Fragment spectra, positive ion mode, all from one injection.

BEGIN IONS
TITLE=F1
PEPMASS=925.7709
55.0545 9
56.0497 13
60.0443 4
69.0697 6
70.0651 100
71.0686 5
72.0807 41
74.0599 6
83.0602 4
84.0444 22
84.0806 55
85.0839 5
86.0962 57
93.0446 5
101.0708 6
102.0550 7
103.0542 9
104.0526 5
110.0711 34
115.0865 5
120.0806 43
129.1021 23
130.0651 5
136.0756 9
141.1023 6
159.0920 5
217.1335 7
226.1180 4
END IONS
Tentative composition C56H101N4O6+. This ion alone may not settle the call. Retention time: 5.7 min.
Annotated peaks: 55.0545 C4H7+; 56.0497 C3H6N+; 60.0443 C2H6NO+; 69.0697 C5H9+; 70.0651 C4H8N+; 72.0807 C4H10N+; 74.0599 C3H8NO+; 83.0602 C4H7N2+; 84.0444 C4H6NO+; 84.0806 C5H10N+; 86.0962 C5H12N+; 93.0446 C5H5N2+; 101.0708 C4H9N2O+; 102.0550 C4H8NO2+; 103.0542 C8H7+; 110.0711 C5H8N3+; 115.0865 C5H11N2O+; 120.0806 C8H10N+; 129.1021 C6H13N2O+; 130.0651 C9H8N+; 136.0756 C8H10NO+; 141.1023 C7H13N2O+; 159.0920 C10H11N2+; 217.1335 C13H17N2O+

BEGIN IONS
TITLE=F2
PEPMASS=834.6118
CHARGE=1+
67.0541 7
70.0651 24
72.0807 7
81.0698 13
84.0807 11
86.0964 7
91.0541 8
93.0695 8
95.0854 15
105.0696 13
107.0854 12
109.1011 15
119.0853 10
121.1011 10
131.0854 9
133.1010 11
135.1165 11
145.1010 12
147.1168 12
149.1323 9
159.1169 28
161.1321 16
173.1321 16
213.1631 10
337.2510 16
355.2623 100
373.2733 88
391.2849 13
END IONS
[2M+NH4]+ of C24H40O5; best candidate, uncertain: cholic acid, CC(CCC(=O)O)C1CCC2C3C(O)CC4CC(O)CCC4(C)C3CC(O)C12C. Class: Steroids and steroid derivatives. This ion alone may not settle the call. Retention time: 5.7 min.
Annotated peaks: 67.0541 C5H7+; 70.0651 C4H8N+; 72.0807 C4H10N+; 81.0698 C6H9+; 84.0807 C5H10N+; 86.0964 C5H12N+; 91.0541 C7H7+; 93.0695 C7H9+; 95.0854 C7H11+; 105.0696 C8H9+; 107.0854 C8H11+; 109.1011 C8H13+; 119.0853 C9H11+; 121.1011 C9H13+; 131.0854 C10H11+; 133.1010 C10H13+; 135.1165 C10H15+; 145.1010 C11H13+; 147.1168 C11H15+; 149.1323 C11H17+; 159.1169 C12H15+; 161.1321 C12H17+; 173.1321 C13H17+; 213.1631 C16H21+; 337.2510 C24H33O+; 355.2623 C24H35O2+; 373.2733 C24H37O3+; 391.2849 C24H39O4+

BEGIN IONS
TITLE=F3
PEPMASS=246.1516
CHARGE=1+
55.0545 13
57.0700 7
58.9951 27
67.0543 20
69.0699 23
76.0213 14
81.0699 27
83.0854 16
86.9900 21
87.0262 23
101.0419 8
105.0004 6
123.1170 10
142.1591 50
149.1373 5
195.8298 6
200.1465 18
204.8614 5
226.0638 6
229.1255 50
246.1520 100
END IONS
[M+H]+ of C12H23NO2S; best candidate, uncertain: 2-octyl-1,3-thiazolidine-4-carboxylic acid, CCCCCCCCC1NC(C(=O)O)CS1. Class: Carboxylic acids and derivatives. Retention time: 5.7 min.
Annotated peaks: 55.0545 C4H7+; 57.0700 C4H9+; 58.9951 C2H3S+; 67.0543 C5H7+; 69.0699 C5H9+; 76.0213 C2H6NS+; 81.0699 C6H9+; 83.0854 C6H11+; 86.9900 C3H3OS+; 87.0262 C4H7S+; 101.0419 C5H9S+; 105.0004 C3H5O2S+; 123.1170 C9H15+; 142.1591 C9H20N+; 200.1465 C11H22NS+ (CH2O2 lost); 229.1255 C12H21O2S+ (NH3 lost); 246.1520 C12H24NO2S+ (precursor)
Candidates for C12H23NO2S [M+H]+, with the chance of each: 0.70 2-octyl-1,3-thiazolidine-4-carboxylic acid, CCCCCCCCC1NC(C(=O)O)CS1; 0.30 something else

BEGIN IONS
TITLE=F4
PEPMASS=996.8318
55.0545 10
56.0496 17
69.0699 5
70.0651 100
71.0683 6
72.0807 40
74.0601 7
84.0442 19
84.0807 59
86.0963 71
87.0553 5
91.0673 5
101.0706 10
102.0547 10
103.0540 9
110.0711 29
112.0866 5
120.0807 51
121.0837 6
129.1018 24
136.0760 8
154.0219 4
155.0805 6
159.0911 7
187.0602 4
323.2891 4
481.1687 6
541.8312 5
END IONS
Fragments with one fitting formula: 159.0911 C10H11N2+, 136.0760 C8H10NO+, 120.0807 C8H10N+, 112.0866 C5H10N3+, 110.0711 C5H8N3+, 103.0540 C8H7+, 102.0547 C4H8NO2+, 101.0706 C4H9N2O+, 87.0553 C3H7N2O+, 86.0963 C5H12N+, 84.0807 C5H10N+, 84.0442 C4H6NO+, 74.0601 C3H8NO+, 72.0807 C4H10N+, 70.0651 C4H8N+, 56.0496 C3H6N+, 55.0545 C4H7+. No confident formula. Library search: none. Retention time: 5.8 min.

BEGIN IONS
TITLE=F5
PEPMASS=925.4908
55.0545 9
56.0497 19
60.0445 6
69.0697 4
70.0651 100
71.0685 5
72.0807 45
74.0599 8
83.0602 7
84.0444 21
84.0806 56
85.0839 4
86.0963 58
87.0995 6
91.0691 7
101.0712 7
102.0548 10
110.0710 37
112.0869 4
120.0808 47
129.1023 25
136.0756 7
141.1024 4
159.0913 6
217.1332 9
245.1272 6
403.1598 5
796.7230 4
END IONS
Fragments with one fitting formula: 159.0913 C10H11N2+, 136.0756 C8H10NO+, 129.1023 C6H13N2O+, 120.0808 C8H10N+, 110.0710 C5H8N3+, 102.0548 C4H8NO2+, 101.0712 C4H9N2O+, 86.0963 C5H12N+, 84.0806 C5H10N+, 84.0444 C4H6NO+, 83.0602 C4H7N2+, 74.0599 C3H8NO+, 72.0807 C4H10N+, 70.0651 C4H8N+, 60.0445 C2H6NO+, 56.0497 C3H6N+, 55.0545 C4H7+. No confident formula. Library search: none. Retention time: 5.8 min.

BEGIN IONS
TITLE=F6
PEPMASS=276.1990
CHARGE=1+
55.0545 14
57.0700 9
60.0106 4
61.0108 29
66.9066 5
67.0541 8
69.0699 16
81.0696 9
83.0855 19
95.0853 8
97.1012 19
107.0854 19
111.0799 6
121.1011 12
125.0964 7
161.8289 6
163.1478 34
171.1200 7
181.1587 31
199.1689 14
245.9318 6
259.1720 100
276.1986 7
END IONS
Tentative composition C14H30NO2S+. This scan alone may not settle the call. Retention time: 5.8 min.
Annotated peaks: 55.0545 C4H7+; 57.0700 C4H9+; 61.0108 C2H5S+; 67.0541 C5H7+; 69.0699 C5H9+; 81.0696 C6H9+; 83.0855 C6H11+; 95.0853 C7H11+; 97.1012 C7H13+; 107.0854 C8H11+; 111.0799 C7H11O+; 121.1011 C9H13+; 125.0964 C8H13O+; 163.1478 C12H19+; 171.1200 C10H19S+; 181.1587 C12H21O+ (C2H9NOS lost); 199.1689 C12H23O2+ (C2H7NS lost); 259.1720 C14H27O2S+ (NH3 lost); 276.1986 C14H30NO2S+ (precursor)
Candidates for C14H26O2S [M+NH4]+, with the chance of each: 0.10 CCCCCCCCCC1CC(=O)OCCS1 (in silico); 0.90 something else

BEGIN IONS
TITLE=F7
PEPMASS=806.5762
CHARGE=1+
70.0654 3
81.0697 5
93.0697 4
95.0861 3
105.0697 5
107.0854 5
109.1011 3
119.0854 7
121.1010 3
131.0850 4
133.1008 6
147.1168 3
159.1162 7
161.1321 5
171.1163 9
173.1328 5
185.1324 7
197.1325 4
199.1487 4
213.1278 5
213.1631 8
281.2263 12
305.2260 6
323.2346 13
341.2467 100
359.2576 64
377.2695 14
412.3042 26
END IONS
Tentative composition C46H80NO10+. This ion alone may not settle the call. Retention time: 5.8 min.
Annotated peaks: 81.0697 C6H9+; 93.0697 C7H9+; 105.0697 C8H9+; 107.0854 C8H11+; 119.0854 C9H11+; 131.0850 C10H11+; 133.1008 C10H13+; 159.1162 C12H15+; 161.1321 C12H17+; 171.1163 C13H15+; 173.1328 C13H17+; 185.1324 C14H17+; 213.1278 C15H17O+; 213.1631 C16H21+; 281.2263 C21H29+; 305.2260 C23H29+; 341.2467 C23H33O2+; 359.2576 C23H35O3+; 377.2695 C23H37O4+; 412.3042 C23H42NO5+

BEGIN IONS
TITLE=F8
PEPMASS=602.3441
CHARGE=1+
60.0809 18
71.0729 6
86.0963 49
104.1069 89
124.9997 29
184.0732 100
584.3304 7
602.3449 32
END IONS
Probably PC 22:4;O, C30H52NO9P, as [M+H]+. Retention time: 5.8 min.
Annotated peaks: 60.0809 C3H10N+; 86.0963 C5H12N+; 104.1069 C5H14NO+; 124.9997 C2H6O4P+; 184.0732 C5H15NO4P+; 602.3449 C30H53NO9P+ (precursor)

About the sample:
Sample origin: Mus musculus
Acquired on: Q Exactive
Genotype: Baat knockout
Material: liver
Extract: 70% methanol
Project: BAAT knockout mouse metabolome
Repository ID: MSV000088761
